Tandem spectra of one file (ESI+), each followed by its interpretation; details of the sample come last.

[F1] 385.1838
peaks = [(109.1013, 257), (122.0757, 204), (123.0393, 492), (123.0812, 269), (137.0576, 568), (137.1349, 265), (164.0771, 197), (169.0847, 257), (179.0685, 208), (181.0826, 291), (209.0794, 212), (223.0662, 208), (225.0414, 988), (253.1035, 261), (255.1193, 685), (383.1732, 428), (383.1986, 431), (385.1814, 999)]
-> Small ions: 123.0812 C8H11O+, 109.1013 C8H13+. Observed at 8.7 min.

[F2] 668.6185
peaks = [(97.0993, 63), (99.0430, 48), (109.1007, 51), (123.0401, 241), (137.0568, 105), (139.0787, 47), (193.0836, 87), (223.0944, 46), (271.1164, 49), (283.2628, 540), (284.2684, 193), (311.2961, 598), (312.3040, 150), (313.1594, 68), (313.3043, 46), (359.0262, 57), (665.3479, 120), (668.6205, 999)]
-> Ion formula probably C41H82NO5+. Observed at 8.7 min.
Assigned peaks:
- 109.1007 C8H13+
- 283.2628 C18H35O2+
- 311.2961 C20H39O2+
- 668.6205 precursor

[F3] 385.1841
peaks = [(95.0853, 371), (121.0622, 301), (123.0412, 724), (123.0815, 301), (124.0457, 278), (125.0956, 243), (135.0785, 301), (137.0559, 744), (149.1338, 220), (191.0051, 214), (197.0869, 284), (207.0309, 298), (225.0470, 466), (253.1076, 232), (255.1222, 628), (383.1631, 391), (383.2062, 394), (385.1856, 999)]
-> Small ions: 123.0815 C8H11O+, 95.0853 C7H11+. Observed at 8.7 min.

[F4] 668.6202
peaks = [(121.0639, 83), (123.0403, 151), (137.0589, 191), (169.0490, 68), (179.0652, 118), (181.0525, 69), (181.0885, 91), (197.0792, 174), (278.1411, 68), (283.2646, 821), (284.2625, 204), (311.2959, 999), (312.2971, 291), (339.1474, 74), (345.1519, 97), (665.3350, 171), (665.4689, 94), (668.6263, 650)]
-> Ranked ion formulas (unconfirmed): C41H82NO5+ (45% of fragment height). If C41H82NO5+: peaks explained: 311.2959 C20H39O2+, 283.2646 C18H35O2+, 169.0490 C8H9O4+. Observed at 8.7 min.

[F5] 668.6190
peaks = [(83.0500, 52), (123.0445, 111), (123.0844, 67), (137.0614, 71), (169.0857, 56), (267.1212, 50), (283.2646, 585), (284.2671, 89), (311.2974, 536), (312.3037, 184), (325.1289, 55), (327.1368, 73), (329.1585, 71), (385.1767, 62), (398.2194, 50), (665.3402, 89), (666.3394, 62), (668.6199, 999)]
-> Ion formula probably C41H82NO5+. Observed at 8.7 min.

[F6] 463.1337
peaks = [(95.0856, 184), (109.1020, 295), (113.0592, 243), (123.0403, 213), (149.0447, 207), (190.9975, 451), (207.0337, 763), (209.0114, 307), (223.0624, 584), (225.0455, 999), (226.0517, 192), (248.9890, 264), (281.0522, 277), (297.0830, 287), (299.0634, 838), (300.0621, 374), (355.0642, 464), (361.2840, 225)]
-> Small ions: 109.1020 C8H13+, 95.0856 C7H11+. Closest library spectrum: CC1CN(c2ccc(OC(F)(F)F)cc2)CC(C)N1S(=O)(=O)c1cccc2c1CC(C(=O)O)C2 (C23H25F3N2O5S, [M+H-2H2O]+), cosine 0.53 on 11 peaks; too weak to name it. Observed at 8.8 min.

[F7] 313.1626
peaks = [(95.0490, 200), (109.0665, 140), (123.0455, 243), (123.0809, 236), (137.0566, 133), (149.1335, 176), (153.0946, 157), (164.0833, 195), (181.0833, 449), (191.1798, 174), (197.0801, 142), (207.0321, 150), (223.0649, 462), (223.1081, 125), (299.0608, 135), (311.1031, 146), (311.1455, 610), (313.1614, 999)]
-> Small ions: 149.1335 C11H17+, 123.0809 C8H11O+. Observed at 8.8 min.

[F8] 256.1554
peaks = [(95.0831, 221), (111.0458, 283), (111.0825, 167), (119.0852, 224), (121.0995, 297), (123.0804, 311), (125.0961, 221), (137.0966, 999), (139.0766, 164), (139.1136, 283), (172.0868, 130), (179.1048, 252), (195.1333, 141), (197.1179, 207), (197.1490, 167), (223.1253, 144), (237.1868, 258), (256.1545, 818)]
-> Ion formula probably C13H22NO4+. Observed at 8.8 min.

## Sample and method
Species: Eggerthella lenta
MS platform: maXis
Preparation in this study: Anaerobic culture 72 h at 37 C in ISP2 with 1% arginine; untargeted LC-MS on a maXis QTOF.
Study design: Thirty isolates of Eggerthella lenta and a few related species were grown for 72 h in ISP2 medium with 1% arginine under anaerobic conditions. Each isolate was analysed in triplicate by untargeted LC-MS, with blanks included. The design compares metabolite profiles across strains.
Method: maXis
Medium: ISP2 with 1% arginine
Time: 72 h
Setting: anaerobic, 37 C
Strain: 1160AFAAUCSF
Project: UCSF E lenta cultures of 30 isolates
